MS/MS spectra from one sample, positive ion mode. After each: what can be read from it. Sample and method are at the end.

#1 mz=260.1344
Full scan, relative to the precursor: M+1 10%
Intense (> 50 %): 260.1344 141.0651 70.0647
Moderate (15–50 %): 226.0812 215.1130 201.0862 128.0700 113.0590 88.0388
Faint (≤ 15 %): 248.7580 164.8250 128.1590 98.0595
Mass differences fit CH3NO to 215.1130. Retention 6.5 min. CE 35.

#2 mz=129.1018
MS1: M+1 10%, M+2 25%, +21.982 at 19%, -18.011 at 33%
Intense (> 50 %): 70.0647 [C4H8N+ loss of C2H5NO]
Moderate (15–50 %): 129.1017 [C6H13N2O+ (precursor)]
Faint (≤ 15 %): 111.0911 93.9705 93.0690 74.9721 68.0491 [C4H6N+ loss of C2H7NO]
C6H13N2O+; most likely C6H12N2O as [M+H]+. No structure assigned. Estimated probability 0.86. Retention 6.4 min. CE 35.

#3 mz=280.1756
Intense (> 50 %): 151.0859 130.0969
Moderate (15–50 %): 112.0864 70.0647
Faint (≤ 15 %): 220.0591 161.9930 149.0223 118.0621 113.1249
Unassigned. The spectrum may be mixed. Retention 6.2 min. CE 35.

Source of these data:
Organism or sample type: Homo sapiens
MS platform: Obitrap ID-X Tribrid
Time: 834 days post-mortem
Decomposition stage: Skeletonised
Method: HILIC, positive ESI, metabolomics
Material: tibial bone
Clinical group: deceased body donor
Project: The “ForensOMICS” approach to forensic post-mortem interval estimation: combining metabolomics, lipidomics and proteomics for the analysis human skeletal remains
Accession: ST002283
